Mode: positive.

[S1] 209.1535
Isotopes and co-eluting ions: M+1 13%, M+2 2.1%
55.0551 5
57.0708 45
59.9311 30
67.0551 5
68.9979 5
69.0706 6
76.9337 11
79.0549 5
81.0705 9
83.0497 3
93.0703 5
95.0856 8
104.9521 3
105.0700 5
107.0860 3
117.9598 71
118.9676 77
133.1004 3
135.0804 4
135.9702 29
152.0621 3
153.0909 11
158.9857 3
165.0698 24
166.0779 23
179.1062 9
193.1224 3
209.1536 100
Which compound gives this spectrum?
Ion formula probably C13H21O2+. The call may need more than this one scan. Some main peaks are unassigned, so the spectrum may be mixed. It comes off at 8.4 min. Energy setting: 60.

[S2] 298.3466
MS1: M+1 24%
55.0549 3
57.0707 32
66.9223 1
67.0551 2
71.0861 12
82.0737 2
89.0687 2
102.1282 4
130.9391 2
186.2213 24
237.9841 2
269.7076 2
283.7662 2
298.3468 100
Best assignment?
The ion is C20H44N+. Class: Organonitrogen compounds. A better scan would help confirm this. It comes off at 10.0 min. Energy setting: 60.
Peaks:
- 55.0549: C4H7+
- 57.0707: C4H9+
- 71.0861: C5H11+
- 102.1282: C6H16N+
- 298.3468: C20H44N+ (precursor)

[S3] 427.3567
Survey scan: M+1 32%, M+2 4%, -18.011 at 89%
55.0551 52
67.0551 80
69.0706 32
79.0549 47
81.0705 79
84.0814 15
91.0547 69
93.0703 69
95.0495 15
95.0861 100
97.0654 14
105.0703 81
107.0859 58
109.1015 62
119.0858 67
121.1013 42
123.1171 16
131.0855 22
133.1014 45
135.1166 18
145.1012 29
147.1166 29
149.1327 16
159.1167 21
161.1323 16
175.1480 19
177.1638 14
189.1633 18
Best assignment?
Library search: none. No formula scored well. Fragments with one fitting formula: 149.1327 C11H17+, 133.1014 C10H13+, 123.1171 C9H15+, 121.1013 C9H13+, 119.0858 C9H11+, 109.1015 C8H13+, 107.0859 C8H11+, 105.0703 C8H9+, 97.0654 C6H9O+, 95.0861 C7H11+, 95.0495 C6H7O+, 93.0703 C7H9+, 91.0547 C7H7+, 84.0814 C5H10N+, 81.0705 C6H9+, 79.0549 C6H7+, 69.0706 C5H9+. Possible markers: 91.0547 (benzyl or tropylium). It comes off at 9.5 min. Energy setting: 60.

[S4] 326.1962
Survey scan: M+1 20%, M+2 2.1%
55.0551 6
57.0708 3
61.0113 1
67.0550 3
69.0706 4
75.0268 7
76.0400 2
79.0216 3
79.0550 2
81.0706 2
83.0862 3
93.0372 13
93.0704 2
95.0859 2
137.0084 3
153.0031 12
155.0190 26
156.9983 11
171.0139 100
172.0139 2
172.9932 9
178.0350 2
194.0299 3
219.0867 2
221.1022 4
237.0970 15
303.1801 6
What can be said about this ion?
Ion formula probably C17H28NO5+. The call may need more than this one scan. Some main peaks are unassigned, so the spectrum may be mixed. It comes off at 9.1 min. Energy setting: 60.

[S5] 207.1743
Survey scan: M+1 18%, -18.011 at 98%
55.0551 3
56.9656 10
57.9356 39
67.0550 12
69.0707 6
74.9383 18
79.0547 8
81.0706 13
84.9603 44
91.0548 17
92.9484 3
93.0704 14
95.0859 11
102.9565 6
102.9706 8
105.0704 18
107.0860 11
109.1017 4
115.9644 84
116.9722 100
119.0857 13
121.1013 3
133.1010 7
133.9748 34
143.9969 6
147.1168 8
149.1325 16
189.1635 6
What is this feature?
Ion C14H23O+, likely [M+H]+ of C14H22O; structure open. Some main peaks are unassigned, so the spectrum may be mixed. It comes off at 7.7 min. Energy setting: 60.

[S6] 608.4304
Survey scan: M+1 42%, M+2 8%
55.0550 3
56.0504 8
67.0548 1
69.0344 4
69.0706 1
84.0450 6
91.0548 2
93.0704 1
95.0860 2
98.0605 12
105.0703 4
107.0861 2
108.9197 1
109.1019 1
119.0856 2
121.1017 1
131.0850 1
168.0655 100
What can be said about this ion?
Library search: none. No formula scored well. Fragments with one fitting formula: 98.0605 C5H8NO+, 84.0450 C4H6NO+. It comes off at 8.4 min. Energy setting: 60.

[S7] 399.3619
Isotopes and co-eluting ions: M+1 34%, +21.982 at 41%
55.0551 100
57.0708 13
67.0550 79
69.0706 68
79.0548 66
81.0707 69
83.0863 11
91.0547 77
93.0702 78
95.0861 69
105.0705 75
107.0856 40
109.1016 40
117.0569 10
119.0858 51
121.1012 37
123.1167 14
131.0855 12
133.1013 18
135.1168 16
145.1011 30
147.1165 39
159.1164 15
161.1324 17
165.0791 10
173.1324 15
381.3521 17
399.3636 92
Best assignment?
Ion C28H47O+, likely [M+H]+ of C28H46O; structure open. It comes off at 8.1 min. Energy setting: 60.
Peaks:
- 55.0551: C4H7+
- 57.0708: C4H9+
- 67.0550: C5H7+
- 69.0706: C5H9+
- 79.0548: C6H7+
- 81.0707: C6H9+
- 83.0863: C6H11+
- 91.0547: C7H7+
- 93.0702: C7H9+
- 95.0861: C7H11+
- 105.0705: C8H9+
- 107.0856: C8H11+
- 109.1016: C8H13+
- 119.0858: C9H11+
- 121.1012: C9H13+
- 123.1167: C9H15+
- 131.0855: C10H11+
- 133.1013: C10H13+
- 135.1168: C10H15+
- 145.1011: C11H13+
- 147.1165: C11H15+
- 161.1324: C12H17+
- 173.1324: C13H17+
- 381.3521: C28H45+
- 399.3636: C28H47O+ (precursor)
Possible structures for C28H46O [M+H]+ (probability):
- Dihydrotachysterol, CC1CCC(O)CC1=CC=C1CCCC2(C)C1CCC2C(C)C=CC(C)C(C)C, p=0.20
- CC(C)CC=CC(C)C1CCC2C3=CCC4C(C)C(O)CCC4(C)C3CCC21C, p=0.14
- campesta-7,22E-dien-3beta-ol, CC(C)C(C)C=CC(C)C1CCC2C3=CCC4CC(O)CCC4(C)C3CCC21C, p=0.07
- none of these, p=0.59

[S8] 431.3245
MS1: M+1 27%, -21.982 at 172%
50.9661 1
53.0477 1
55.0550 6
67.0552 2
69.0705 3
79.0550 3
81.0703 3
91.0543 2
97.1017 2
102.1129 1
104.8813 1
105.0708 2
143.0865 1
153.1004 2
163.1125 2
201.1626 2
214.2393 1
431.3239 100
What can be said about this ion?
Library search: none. No formula scored well. Fragments with one fitting formula: 163.1125 C11H15O+, 143.0865 C11H11+, 105.0708 C8H9+, 97.1017 C7H13+, 91.0543 C7H7+, 81.0703 C6H9+, 79.0550 C6H7+, 69.0705 C5H9+. Possible markers: 91.0543 (benzyl or tropylium). It comes off at 8.5 min. Energy setting: 60.

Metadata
Source: Rattus norvegicus
Mass spectrometer: Thermo Q Exactive Orbitrap
Sample metadata: material: feces; treatment: Rhododendron molle extract; time: 2 weeks; dose: 0.315 g/kg body weight; health: CCl4-induced liver fibrosis
Study: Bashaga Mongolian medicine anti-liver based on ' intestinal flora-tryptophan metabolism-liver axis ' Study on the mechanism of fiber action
